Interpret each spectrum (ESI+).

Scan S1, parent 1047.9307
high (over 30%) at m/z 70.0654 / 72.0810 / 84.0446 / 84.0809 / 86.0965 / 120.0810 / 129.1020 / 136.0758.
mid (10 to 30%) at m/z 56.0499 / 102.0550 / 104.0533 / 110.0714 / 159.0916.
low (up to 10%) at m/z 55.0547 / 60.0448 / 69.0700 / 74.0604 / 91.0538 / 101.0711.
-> Low-mass fragments fit 159.0916 C10H11N2+, 136.0758 C8H10NO+, 129.1020 C6H13N2O+, 120.0810 C8H10N+, 110.0714 C5H8N3+, 102.0550 C4H8NO2+, 91.0538 C7H7+, 86.0965 C5H12N+, 84.0809 C5H10N+, 84.0446 C4H6NO+, 74.0604 C3H8NO+, 72.0810 C4H10N+, 70.0654 C4H8N+, 69.0700 C5H9+, 60.0448 C2H6NO+, 56.0499 C3H6N+, 55.0547 C4H7+. Commonly read as 136.0758 (tyrosine immonium), 120.0810 (phenylalanine immonium), 110.0714 (histidine immonium), though other structures fit. No confident formula. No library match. Retention time: 5.3 min.

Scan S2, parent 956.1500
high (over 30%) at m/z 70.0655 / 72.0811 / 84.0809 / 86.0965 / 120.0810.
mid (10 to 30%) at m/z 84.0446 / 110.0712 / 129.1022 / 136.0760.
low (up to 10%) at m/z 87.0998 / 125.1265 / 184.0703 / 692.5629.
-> Low-mass fragments fit 136.0760 C8H10NO+, 129.1022 C6H13N2O+, 120.0810 C8H10N+, 110.0712 C5H8N3+, 86.0965 C5H12N+, 84.0809 C5H10N+, 84.0446 C4H6NO+, 72.0811 C4H10N+, 70.0655 C4H8N+. Commonly read as 120.0810 (phenylalanine immonium), 110.0712 (histidine immonium), 84.0809 (lysine or pipecolate immonium), though other structures fit. No confident formula. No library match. Retention time: 5.6 min.

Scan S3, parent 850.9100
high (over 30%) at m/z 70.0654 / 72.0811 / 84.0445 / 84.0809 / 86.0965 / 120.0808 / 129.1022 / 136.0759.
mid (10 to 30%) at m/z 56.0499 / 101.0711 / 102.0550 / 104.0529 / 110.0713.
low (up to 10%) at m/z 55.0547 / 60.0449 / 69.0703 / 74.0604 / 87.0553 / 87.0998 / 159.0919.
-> Low-mass fragments fit 159.0919 C10H11N2+, 136.0759 C8H10NO+, 129.1022 C6H13N2O+, 120.0808 C8H10N+, 110.0713 C5H8N3+, 102.0550 C4H8NO2+, 101.0711 C4H9N2O+, 87.0553 C3H7N2O+, 86.0965 C5H12N+, 84.0809 C5H10N+, 84.0445 C4H6NO+, 74.0604 C3H8NO+, 72.0811 C4H10N+, 70.0654 C4H8N+, 69.0703 C5H9+, 60.0449 C2H6NO+, 56.0499 C3H6N+, 55.0547 C4H7+. Commonly read as 136.0759 (tyrosine immonium), 120.0808 (phenylalanine immonium), 110.0713 (histidine immonium), though other structures fit. No confident formula. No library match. Retention time: 5.3 min.

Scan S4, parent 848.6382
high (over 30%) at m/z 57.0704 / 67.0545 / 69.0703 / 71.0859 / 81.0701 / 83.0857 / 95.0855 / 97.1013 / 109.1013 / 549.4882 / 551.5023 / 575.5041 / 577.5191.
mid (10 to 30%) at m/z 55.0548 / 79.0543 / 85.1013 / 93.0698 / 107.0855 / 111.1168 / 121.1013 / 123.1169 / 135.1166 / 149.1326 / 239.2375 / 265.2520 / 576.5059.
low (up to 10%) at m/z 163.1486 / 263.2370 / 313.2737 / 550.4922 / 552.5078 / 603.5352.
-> Low-mass fragments fit 149.1326 C11H17+, 135.1166 C10H15+, 123.1169 C9H15+, 121.1013 C9H13+, 111.1168 C8H15+, 109.1013 C8H13+, 107.0855 C8H11+, 97.1013 C7H13+, 95.0855 C7H11+, 93.0698 C7H9+, 85.1013 C6H13+, 83.0857 C6H11+, 81.0701 C6H9+, 79.0543 C6H7+, 71.0859 C5H11+, 69.0703 C5H9+, 67.0545 C5H7+, 57.0704 C4H9+, 55.0548 C4H7+. No confident formula. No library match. Retention time: 11.4 min.

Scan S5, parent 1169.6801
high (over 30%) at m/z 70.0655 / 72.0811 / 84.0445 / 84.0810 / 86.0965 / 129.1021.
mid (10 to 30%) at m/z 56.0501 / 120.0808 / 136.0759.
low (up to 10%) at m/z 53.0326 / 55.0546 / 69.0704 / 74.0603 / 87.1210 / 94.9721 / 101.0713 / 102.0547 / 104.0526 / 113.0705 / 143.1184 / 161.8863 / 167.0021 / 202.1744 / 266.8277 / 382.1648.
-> Low-mass fragments fit 143.1184 C7H15N2O+, 136.0759 C8H10NO+, 129.1021 C6H13N2O+, 120.0808 C8H10N+, 113.0705 C5H9N2O+, 102.0547 C4H8NO2+, 101.0713 C4H9N2O+, 86.0965 C5H12N+, 84.0810 C5H10N+, 84.0445 C4H6NO+, 74.0603 C3H8NO+, 72.0811 C4H10N+, 70.0655 C4H8N+, 69.0704 C5H9+, 55.0546 C4H7+. Commonly read as 136.0759 (tyrosine immonium), 120.0808 (phenylalanine immonium), 86.0965 (leucine or isoleucine immonium), though other structures fit. No confident formula. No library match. Retention time: 5.6 min.

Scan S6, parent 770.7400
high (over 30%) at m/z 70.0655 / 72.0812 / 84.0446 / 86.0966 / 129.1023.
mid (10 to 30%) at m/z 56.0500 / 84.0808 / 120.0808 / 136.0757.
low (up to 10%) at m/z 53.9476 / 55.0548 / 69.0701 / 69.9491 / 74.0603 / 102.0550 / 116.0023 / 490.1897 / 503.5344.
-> Low-mass fragments fit 136.0757 C8H10NO+, 129.1023 C6H13N2O+, 120.0808 C8H10N+, 102.0550 C4H8NO2+, 86.0966 C5H12N+, 84.0808 C5H10N+, 84.0446 C4H6NO+, 72.0812 C4H10N+, 70.0655 C4H8N+, 69.0701 C5H9+, 56.0500 C3H6N+. Commonly read as 136.0757 (tyrosine immonium), 120.0808 (phenylalanine immonium), 86.0966 (leucine or isoleucine immonium), though other structures fit. No confident formula. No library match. Retention time: 5.5 min.

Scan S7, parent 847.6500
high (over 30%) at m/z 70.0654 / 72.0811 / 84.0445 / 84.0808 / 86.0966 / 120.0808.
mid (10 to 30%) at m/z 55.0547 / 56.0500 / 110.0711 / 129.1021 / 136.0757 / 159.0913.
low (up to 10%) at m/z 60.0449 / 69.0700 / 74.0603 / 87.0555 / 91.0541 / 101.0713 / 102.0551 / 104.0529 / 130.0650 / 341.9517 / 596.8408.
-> Low-mass fragments fit 159.0913 C10H11N2+, 136.0757 C8H10NO+, 130.0650 C9H8N+, 129.1021 C6H13N2O+, 120.0808 C8H10N+, 110.0711 C5H8N3+, 102.0551 C4H8NO2+, 87.0555 C3H7N2O+, 86.0966 C5H12N+, 84.0808 C5H10N+, 84.0445 C4H6NO+, 74.0603 C3H8NO+, 72.0811 C4H10N+, 70.0654 C4H8N+, 69.0700 C5H9+, 56.0500 C3H6N+, 55.0547 C4H7+. Commonly read as 136.0757 (tyrosine immonium), 120.0808 (phenylalanine immonium), 110.0711 (histidine immonium), though other structures fit. No confident formula. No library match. Retention time: 5.5 min.

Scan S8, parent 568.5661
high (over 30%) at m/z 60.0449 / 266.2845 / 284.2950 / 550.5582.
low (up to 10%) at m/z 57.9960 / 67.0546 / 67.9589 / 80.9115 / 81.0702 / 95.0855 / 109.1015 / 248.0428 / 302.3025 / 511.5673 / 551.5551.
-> Tentatively the lipid Cer 36:0;O2 (C36H73NO3, [M+H]+). Retention time: 10.3 min.
Peaks:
284.2950: C18H38NO+
266.2845: C18H36N+
109.1015: C8H13+
95.0855: C7H11+
81.0702: C6H9+
67.0546: C5H7+
60.0449: C2H6NO+

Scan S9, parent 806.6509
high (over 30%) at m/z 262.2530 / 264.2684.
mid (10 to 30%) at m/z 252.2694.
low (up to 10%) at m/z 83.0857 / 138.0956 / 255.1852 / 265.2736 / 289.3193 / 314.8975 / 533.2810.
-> Probably HexCer 42:4;O2, C48H87NO8, as [M+H]+. Retention time: 10.5 min.
Peaks:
264.2684: C18H34N+
262.2530: C18H32N+
252.2694: C17H34N+
83.0857: C6H11+

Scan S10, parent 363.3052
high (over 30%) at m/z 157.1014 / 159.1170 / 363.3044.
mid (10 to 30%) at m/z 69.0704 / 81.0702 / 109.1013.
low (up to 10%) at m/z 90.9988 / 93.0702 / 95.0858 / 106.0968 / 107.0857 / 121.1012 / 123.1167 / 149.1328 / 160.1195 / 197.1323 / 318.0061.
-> Formula candidates: C27H39+ 0.78. If C27H39+: peaks explained: 197.1323 C15H17+, 159.1170 C12H15+, 157.1014 C12H13+, 149.1328 C11H17+, 123.1167 C9H15+, 121.1012 C9H13+, 109.1013 C8H13+, 107.0857 C8H11+, 95.0858 C7H11+, 93.0702 C7H9+, 81.0702 C6H9+, 69.0704 C5H9+. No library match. Retention time: 9.3 min.

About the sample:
Species: Mus musculus
MS platform: Q Exactive
Preparation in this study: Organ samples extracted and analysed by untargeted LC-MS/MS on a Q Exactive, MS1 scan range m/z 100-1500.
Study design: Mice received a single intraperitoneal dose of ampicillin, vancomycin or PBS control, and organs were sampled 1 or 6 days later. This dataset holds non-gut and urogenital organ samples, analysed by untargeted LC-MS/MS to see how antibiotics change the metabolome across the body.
Sex: female
Data set: ABX 3D Mouse Plates 22-28
Accession: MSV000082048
